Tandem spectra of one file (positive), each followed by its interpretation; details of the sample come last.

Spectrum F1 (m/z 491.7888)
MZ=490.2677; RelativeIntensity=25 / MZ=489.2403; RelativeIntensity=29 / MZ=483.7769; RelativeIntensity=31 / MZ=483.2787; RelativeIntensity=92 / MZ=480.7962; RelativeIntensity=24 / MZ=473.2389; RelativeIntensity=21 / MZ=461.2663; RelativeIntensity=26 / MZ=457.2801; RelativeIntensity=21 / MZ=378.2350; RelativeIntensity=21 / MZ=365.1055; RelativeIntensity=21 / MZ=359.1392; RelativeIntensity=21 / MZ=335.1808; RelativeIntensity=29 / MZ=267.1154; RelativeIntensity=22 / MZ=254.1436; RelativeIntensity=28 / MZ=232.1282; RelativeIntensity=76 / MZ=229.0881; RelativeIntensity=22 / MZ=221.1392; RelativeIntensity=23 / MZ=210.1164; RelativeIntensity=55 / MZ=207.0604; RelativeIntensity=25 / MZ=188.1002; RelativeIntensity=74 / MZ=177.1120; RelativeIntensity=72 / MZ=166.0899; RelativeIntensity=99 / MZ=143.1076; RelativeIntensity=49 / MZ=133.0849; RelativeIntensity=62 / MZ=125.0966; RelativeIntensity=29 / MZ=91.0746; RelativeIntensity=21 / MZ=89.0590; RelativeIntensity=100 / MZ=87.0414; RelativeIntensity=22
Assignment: By mass alone: 125.0966 C8H13O+, 91.0746 C4H11O2+, 89.0590 C4H9O2+. RT = 3.2 min

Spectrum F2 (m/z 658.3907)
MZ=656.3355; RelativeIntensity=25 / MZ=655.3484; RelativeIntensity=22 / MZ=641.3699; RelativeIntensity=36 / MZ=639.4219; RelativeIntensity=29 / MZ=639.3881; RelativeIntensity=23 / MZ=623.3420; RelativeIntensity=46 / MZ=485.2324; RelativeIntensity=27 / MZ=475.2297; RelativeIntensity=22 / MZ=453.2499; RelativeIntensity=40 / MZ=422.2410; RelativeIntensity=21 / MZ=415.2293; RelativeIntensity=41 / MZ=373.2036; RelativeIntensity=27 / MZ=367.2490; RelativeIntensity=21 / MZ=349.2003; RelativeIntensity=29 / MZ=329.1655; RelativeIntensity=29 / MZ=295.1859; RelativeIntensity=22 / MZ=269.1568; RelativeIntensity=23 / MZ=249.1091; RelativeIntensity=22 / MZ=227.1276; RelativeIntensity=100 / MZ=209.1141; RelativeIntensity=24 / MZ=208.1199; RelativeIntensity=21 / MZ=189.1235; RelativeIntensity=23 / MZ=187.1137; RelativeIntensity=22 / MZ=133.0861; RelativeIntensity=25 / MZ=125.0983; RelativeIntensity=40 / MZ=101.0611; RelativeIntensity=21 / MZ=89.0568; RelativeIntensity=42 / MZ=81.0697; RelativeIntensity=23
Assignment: By mass alone: 133.0861 C6H13O3+, 81.0697 C6H9+. RT = 5.4 min

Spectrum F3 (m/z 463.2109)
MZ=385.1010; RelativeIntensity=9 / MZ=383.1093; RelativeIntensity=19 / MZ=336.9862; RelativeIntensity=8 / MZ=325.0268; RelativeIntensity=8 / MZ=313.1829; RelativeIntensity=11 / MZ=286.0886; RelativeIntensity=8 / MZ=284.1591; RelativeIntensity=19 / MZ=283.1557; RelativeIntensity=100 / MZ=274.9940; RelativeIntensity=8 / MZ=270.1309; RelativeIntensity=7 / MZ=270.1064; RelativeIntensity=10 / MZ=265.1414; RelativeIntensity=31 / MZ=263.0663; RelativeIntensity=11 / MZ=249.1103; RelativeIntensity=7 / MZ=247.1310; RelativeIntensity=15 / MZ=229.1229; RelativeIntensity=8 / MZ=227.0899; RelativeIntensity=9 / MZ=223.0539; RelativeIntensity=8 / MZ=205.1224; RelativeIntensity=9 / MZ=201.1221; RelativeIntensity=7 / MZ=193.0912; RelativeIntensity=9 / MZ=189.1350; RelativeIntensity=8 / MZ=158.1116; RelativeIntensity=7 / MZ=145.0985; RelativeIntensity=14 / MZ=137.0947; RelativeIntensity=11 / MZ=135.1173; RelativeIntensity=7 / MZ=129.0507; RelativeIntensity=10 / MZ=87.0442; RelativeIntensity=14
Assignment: By mass alone: 135.1173 C10H15+, 87.0442 C4H7O2+. RT = 0.7 min

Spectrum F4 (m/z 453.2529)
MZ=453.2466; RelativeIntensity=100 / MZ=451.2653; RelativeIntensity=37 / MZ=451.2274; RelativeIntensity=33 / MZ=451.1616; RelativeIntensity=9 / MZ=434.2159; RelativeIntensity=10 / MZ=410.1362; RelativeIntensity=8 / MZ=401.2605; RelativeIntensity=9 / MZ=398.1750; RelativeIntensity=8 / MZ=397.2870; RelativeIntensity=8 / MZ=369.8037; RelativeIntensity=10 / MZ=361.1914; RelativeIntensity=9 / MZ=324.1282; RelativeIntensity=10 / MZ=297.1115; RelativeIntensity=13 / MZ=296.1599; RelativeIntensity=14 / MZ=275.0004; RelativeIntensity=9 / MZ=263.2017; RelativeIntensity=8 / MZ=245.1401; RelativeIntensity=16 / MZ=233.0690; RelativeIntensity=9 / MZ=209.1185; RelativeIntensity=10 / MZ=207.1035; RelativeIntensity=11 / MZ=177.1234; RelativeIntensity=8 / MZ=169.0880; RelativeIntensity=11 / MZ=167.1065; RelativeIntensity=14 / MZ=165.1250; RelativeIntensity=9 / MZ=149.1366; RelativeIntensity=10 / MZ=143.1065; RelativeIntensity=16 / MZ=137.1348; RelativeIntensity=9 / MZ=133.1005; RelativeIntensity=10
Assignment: By mass alone: 143.1065 C8H15O2+, 133.1005 C10H13+. RT = 4.6 min
